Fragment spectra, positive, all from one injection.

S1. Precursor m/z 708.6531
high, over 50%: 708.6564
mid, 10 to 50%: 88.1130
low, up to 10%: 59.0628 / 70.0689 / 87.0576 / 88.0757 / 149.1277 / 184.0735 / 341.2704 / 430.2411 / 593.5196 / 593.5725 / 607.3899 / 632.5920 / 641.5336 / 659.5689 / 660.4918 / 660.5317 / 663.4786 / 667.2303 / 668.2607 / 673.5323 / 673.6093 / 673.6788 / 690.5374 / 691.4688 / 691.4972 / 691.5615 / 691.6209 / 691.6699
Fragments with one fitting formula: 149.1277 C6H17N2O2+, 88.1130 C5H14N+, 88.0757 C4H10NO+. Tentative formulas, best first: C44H86NO5+ 0.13. Observed at 8.1 min.

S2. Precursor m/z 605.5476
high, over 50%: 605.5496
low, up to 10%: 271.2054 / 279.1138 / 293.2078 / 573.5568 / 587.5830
The ion is C37H74NaO4+. Another ion of the same compound would help confirm this. Observed at 8.8 min.

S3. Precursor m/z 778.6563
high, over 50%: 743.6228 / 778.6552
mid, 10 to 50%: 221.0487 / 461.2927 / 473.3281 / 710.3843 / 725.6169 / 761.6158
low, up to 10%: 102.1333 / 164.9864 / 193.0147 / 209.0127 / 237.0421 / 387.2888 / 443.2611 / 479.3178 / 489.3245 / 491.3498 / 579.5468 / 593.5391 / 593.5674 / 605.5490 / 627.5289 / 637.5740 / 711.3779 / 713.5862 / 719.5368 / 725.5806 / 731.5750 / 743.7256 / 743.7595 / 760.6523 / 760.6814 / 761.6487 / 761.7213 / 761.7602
Ion formula probably C47H88NO7+. Observed at 8.9 min.
Assigned peaks: 387.2888 = C25H39O3+; 605.5490 = C39H73O4+; 743.6228 = C47H83O6+ loss of H2O + NH3; 778.6552 = C47H88NO7+ precursor

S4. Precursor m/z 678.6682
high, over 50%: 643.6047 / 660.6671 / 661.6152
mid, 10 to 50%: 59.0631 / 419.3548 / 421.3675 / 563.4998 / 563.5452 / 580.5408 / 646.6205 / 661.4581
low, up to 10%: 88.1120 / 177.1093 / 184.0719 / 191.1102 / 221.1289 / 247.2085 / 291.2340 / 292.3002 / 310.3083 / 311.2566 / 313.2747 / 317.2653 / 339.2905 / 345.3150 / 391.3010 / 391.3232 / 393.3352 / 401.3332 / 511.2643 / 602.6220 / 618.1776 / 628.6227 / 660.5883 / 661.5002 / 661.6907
Ion formula probably C44H86NO3+. The selected precursor is its M+2 isotope peak. Observed at 9.1 min.

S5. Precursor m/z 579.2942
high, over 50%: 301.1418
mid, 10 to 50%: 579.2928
Likely Dibutyl phthalate, CCCCOC(=O)c1ccccc1C(=O)OCCCC or a close isomer (C16H22O4, [2M+Na]+). Class: Benzene and substituted derivatives. Another ion of the same compound would help confirm this. Estimated probability 0.83. Observed at 9.1 min.

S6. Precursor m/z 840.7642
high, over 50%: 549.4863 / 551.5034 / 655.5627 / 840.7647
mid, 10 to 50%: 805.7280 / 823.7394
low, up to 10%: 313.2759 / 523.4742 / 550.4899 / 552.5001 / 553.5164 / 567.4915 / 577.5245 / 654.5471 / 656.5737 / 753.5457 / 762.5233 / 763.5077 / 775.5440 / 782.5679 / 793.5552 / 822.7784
Mass differences fit NH3 to 823.7394, H2O + NH3 to 805.7280. Observed at 9.3 min.

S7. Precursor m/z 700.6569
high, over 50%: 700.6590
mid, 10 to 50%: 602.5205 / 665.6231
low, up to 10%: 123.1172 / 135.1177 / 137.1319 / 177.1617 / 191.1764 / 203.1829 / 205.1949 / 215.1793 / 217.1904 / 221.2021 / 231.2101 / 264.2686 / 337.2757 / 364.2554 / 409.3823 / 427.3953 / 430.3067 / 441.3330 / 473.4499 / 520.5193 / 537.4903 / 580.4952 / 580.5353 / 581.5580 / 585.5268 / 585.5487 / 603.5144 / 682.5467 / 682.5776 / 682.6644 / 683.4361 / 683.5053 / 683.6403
Fragments with one fitting formula: 135.1177 C10H15+, 123.1172 C9H15+. Observed at 9.4 min.

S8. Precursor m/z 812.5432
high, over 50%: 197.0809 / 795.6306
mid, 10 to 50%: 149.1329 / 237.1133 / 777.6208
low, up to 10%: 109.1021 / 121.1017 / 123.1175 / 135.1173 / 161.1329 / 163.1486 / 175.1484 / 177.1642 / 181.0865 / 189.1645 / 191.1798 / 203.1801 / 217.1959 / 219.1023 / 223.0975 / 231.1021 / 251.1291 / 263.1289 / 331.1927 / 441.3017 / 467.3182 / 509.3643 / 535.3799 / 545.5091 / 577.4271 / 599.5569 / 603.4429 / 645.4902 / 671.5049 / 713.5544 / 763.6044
Ion formula probably C44H79NO10P+. Observed at 9.4 min.
Assigned peaks: 109.1021 = C8H13+; 121.1017 = C9H13+; 123.1175 = C9H15+; 135.1173 = C10H15+; 149.1329 = C11H17+; 161.1329 = C12H17+; 163.1486 = C12H19+; 175.1484 = C13H19+; 177.1642 = C13H21+; 181.0865 = C10H13O3+; 189.1645 = C14H21+; 191.1798 = C14H23+; 197.0809 = C10H13O4+; 203.1801 = C15H23+; 217.1959 = C16H25+; 219.1023 = C13H15O3+; 223.0975 = C12H15O4+; 231.1021 = C14H15O3+; 237.1133 = C13H17O4+; 251.1291 = C14H19O4+; 263.1289 = C15H19O4+; 441.3017 = C28H41O4+; 545.5091 = C40H65+; 599.5569 = C37H75O5+

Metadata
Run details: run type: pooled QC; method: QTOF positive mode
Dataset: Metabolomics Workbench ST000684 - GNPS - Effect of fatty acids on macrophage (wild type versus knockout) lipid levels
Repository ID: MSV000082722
